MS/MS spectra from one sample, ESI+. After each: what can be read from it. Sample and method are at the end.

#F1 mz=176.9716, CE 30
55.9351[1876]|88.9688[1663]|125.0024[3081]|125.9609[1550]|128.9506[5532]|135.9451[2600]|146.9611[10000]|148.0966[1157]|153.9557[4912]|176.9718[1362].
Reads as inorganic or metal-containing ion. Elutes at 6.4 min.

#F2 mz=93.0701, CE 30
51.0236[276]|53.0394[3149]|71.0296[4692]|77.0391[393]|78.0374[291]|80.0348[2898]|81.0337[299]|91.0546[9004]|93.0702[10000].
Tentative composition C7H9+. Possibly formed in the source. Elutes at 6.4 min.

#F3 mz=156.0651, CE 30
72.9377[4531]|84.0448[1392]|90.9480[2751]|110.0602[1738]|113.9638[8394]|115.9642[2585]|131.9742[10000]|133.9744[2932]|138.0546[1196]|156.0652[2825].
Tentative composition C7H10NO3+. This ion alone may not settle the call. Much of the strong signal is not assigned to this ion. The spectrum may be mixed. Elutes at 6.4 min.

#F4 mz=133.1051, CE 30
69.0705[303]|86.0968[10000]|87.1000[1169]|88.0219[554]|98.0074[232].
Ion C6H14NO2+, likely [M+H]+ of C6H13NO2; structure open. Class: Carboxylic acids and derivatives. What was isolated is the M+1 isotope of that ion. The spectrum may be mixed. Elutes at 6.4 min.

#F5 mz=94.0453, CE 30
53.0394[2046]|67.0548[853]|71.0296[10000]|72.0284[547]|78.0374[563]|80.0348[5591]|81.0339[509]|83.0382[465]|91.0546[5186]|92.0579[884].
Not annotated. Elutes at 6.4 min.

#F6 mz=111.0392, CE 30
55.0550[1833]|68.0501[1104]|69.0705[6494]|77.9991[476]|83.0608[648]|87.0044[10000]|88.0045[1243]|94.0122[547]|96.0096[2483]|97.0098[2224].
No confident match or formula. The spectrum may be mixed. Elutes at 6.4 min.

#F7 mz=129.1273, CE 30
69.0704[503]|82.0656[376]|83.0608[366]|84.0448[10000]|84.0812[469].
Tentative composition C8H17O+. This ion alone may not settle the call. Much of the strong signal is not assigned to this ion. The spectrum may be mixed. Elutes at 6.5 min.

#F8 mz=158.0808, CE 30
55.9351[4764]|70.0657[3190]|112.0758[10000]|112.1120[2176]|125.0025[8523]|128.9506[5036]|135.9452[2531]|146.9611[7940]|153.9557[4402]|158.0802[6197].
Likely N-acetylproline, CC(=O)N1CCCC1C(=O)O (C7H11NO3, [M+H]+). The spectrum may be mixed. Elutes at 6.5 min.

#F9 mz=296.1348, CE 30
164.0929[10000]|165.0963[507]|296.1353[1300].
[M+H]+ of C12H17N5O4; a weak lead is N6,N6-Dimethyladenosine, CN(C)c1ncnc2c1ncn2C1OC(CO)C(O)C1O or something close to it. Class: Purine nucleosides. Elutes at 6.5 min.
Structure candidates for C12H17N5O4 [M+H]+, most likely first: N6,N6-Dimethyladenosine, CN(C)c1ncnc2c1ncn2C1OC(CO)C(O)C1O 0.48; n6-ethyladenosine, CCNc1ncnc2c1ncn2C1OC(CO)C(O)C1O 0.08; CNc1nc(C)nc2c1ncn2C1OC(CO)C(O)C1O 0.04; not listed 0.40
Peak formulas, by exact mass: 296.1353: precursor; 164.0929: C7H10N5+ (C5H8O4 lost)

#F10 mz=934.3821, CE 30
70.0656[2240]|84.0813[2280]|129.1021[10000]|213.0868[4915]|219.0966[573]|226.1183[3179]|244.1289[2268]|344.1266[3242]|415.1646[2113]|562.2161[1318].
By mass alone: 129.1021 C6H13N2O+, 84.0813 C5H10N+, 70.0656 C4H8N+. Possible markers: 84.0813 (lysine or pipecolate immonium), 70.0656 (proline immonium). Elutes at 6.5 min.

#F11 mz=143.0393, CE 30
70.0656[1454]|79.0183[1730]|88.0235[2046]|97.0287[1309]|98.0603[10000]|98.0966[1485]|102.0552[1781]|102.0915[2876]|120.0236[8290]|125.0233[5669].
By mass alone: 98.0603 C5H8NO+, 70.0656 C4H8N+. The spectrum may be mixed. Elutes at 6.5 min.

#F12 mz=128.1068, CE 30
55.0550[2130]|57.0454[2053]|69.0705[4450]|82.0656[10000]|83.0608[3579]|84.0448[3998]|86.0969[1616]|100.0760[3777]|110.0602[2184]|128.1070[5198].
Ion C7H14NO+, likely [M+H]+ of C7H13NO; structure open. The spectrum may be mixed. Elutes at 6.5 min.
Peak formulas, by exact mass: 128.1070: precursor; 100.0760: C5H10NO+ (C2H4 lost); 86.0969: C5H12N+ (C2H2O lost); 84.0448: C4H6NO+ (C3H8 lost); 82.0656: C5H8N+ (C2H6O lost); 69.0705: C5H9+ (C2H5NO lost); 55.0550: C4H7+ (C3H7NO lost)

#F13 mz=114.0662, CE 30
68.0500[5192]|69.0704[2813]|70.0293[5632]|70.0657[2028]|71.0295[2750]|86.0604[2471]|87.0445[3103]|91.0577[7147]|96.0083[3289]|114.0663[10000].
Tentative composition C4H8N3O+. The call may need more than this one scan. The spectrum may be mixed. Elutes at 6.5 min.

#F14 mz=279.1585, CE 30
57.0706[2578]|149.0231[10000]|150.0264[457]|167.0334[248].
[M+H]+ of C16H22O4; a weak lead is Dibutyl phthalate, CCCCOC(=O)c1ccccc1C(=O)OCCCC or something close to it. Class: Benzene and substituted derivatives. Elutes at 6.5 min.
Structure candidates for C16H22O4 [M+H]+, most likely first: Dibutyl phthalate, CCCCOC(=O)c1ccccc1C(=O)OCCCC 0.55; Diisobutyl phthalate, CC(C)COC(=O)c1ccccc1C(=O)OCC(C)C 0.11; not listed 0.34
Peak formulas, by exact mass: 149.0231: C8H5O3+ (C8H18O lost); 57.0706: C4H9+

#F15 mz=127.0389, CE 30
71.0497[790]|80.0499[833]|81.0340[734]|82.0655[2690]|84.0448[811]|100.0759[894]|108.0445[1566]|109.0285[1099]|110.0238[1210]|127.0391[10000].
Neutral losses: H2O to 109.0285, CH2O2 to 81.0340. By mass alone: 109.0285 C6H5O2+, 81.0340 C5H5O+, 71.0497 C4H7O+. Elutes at 6.5 min.

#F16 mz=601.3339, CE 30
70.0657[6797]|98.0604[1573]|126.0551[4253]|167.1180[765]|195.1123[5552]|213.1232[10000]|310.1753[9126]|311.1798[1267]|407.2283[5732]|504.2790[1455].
Likely O=C(O)C1CCCN1C(=O)C1CCCN1C(=O)C1CCCN1C(=O)C1CCCN1C(=O)C1CCCN1C(=O)C1CCCN1 or a close isomer (C30H44N6O7, [M+H]+). Elutes at 6.5 min.
Structure candidates for C30H44N6O7 [M+H]+, most likely first: O=C(O)C1CCCN1C(=O)C1CCCN1C(=O)C1CCCN1C(=O)C1CCCN1C(=O)C1CCCN1C(=O)C1CCCN1 0.74; not listed 0.26
Peak formulas, by exact mass: 407.2283: C20H31N4O5+ (C10H14N2O2 lost); 310.1753: C13H22N6O3+•; 213.1232: C10H17N2O3+; 195.1123: C10H15N2O2+; 167.1180: C9H15N2O+; 126.0551: C6H8NO2+; 98.0604: C5H8NO+; 70.0657: C4H8N+

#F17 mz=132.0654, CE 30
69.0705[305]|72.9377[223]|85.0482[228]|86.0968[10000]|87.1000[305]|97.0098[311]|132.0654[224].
Tentative composition C5H10NO3+. Much of the strong signal is not assigned to this ion. The spectrum may be mixed. Elutes at 6.5 min.

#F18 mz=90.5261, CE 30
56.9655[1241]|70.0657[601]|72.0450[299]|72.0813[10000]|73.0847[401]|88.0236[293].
No annotation. The spectrum may be mixed. Elutes at 6.5 min.

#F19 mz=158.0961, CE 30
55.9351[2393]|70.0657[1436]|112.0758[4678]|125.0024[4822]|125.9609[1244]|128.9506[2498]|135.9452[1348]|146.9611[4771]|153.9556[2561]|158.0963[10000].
By mass alone: 70.0657 C4H8N+. Possible markers: 70.0657 (proline immonium). The spectrum may be mixed. Elutes at 6.5 min.

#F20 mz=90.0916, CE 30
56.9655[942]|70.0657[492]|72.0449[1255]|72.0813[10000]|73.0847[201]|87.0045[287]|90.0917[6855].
Tentatively Dimethylethanolamine, CN(C)CCO (C4H11NO, [M+H]+). Class: Organonitrogen compounds. The spectrum may be mixed. Elutes at 6.5 min.
Structure candidates for C4H11NO [M+H]+, most likely first: Dimethylethanolamine, CN(C)CCO 0.57; not listed 0.43
Peak formulas, by exact mass: 90.0917: precursor; 72.0813: C4H10N+ (H2O lost)

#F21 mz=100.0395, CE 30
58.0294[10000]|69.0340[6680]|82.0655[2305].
Tentative composition C4H6NO2+. The spectrum may be mixed. Elutes at 6.5 min.
Peak formulas, by exact mass: 58.0294: C2H4NO+ (C2H2O lost)

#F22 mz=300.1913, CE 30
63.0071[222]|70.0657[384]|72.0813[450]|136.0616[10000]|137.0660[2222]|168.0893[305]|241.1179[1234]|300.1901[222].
Tentative composition C14H26N3O4+. Elutes at 6.5 min.
Peak formulas, by exact mass: 300.1901: precursor; 241.1179: C11H17N2O4+ (C3H9N lost); 136.0616: C4H10NO4+ (C10H16N2 lost); 72.0813: C4H10N+

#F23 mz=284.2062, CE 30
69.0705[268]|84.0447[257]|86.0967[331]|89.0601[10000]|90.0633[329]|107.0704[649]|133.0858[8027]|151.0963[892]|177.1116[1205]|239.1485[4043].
Tentatively 3,6,9,12,15-Pentaoxaheptadecan-1-ol, CCOCCOCCOCCOCCOCCO (C12H26O6, [M+NH4]+). Class: Organooxygen compounds. Elutes at 6.5 min.
Structure candidates for C12H26O6 [M+NH4]+, most likely first: 3,6,9,12,15-Pentaoxaheptadecan-1-ol, CCOCCOCCOCCOCCOCCO 0.54; not listed 0.46
Peak formulas, by exact mass: 239.1485: C10H23O6+ (C2H7N lost); 151.0963: C6H15O4+ (C6H15NO2 lost); 133.0858: C6H13O3+ (C6H17NO3 lost); 107.0704: C4H11O3+ (C8H19NO3 lost); 89.0601: C4H9O2+ (C8H21NO4 lost)

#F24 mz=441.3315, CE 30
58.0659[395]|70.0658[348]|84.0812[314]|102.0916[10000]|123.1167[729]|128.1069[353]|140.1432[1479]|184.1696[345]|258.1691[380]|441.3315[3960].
Ion C24H45N2O5+, likely [M+H]+ of C24H44N2O5; structure open. Class: Piperidines. Elutes at 6.5 min.
Structure candidates for C24H44N2O5 [M+H]+, most likely first: CC1(C)CC(OC(=O)CCC(=O)OC2CC(C)(C)N(CCO)C(C)(C)C2)CC(C)(C)N1 (in silico) 0.16; not listed 0.84
Peak formulas, by exact mass: 441.3315: precursor; 140.1432: C9H18N+; 123.1167: C9H15+; 102.0916: C5H12NO+

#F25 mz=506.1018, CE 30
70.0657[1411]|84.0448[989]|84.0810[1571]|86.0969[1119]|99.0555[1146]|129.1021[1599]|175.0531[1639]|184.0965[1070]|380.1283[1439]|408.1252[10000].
Neutral losses: H3PO4 to 408.1252. By mass alone: 129.1021 C6H13N2O+, 99.0555 C4H7N2O+, 86.0969 C5H12N+, 84.0810 C5H10N+, 84.0448 C4H6NO+, 70.0657 C4H8N+. Possible markers: 84.0810 (lysine or pipecolate immonium). Elutes at 6.5 min.

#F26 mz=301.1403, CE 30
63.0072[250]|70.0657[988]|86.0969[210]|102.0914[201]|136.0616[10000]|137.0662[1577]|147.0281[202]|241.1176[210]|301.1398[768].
The ion is C16H22NaO4+. This ion alone may not settle the call. Much of the strong signal is not assigned to this ion. Elutes at 6.6 min.

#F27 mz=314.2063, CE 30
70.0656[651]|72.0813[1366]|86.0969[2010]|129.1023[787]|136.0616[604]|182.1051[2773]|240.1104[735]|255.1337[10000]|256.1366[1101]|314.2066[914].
Neutral losses: C3H9N to 255.1337. By mass alone: 129.1023 C6H13N2O+, 86.0969 C5H12N+, 72.0813 C4H10N+, 70.0656 C4H8N+. Possible markers: 86.0969 (leucine or isoleucine immonium). Formula candidates: C15H28N3O4+ (87% of fragment height). Elutes at 6.6 min.

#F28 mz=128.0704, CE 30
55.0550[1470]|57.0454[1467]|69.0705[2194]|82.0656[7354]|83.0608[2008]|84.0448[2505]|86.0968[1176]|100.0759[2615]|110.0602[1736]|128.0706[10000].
Tentative composition C6H10NO2+. Elutes at 6.6 min.
Peak formulas, by exact mass: 128.0706: precursor; 110.0602: C6H8NO+ (H2O lost); 100.0759: C5H10NO+ (CO lost); 84.0448: C4H6NO+ (C2H4O lost); 82.0656: C5H8N+ (CH2O2 lost); 69.0705: C5H9+ (CHNO2 lost); 55.0550: C4H7+ (C2H3NO2 lost)

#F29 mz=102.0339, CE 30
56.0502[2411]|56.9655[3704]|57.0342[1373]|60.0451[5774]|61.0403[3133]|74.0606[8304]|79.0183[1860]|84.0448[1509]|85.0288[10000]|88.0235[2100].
Unassigned. The spectrum may be mixed. Elutes at 6.6 min.

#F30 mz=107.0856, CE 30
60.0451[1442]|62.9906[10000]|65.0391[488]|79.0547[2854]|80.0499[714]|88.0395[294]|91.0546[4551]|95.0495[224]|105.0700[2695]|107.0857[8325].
The ion is C8H11+. Elutes at 6.6 min.

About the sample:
Species: Mus musculus
Acquired on: Thermo Q Exactive Orbitrap
Time: day 21 after surgery
Method: positive mode
Material: kidney
Strain: C57BL/6
Treatment: unilateral ischemia-reperfusion (UIR)
Data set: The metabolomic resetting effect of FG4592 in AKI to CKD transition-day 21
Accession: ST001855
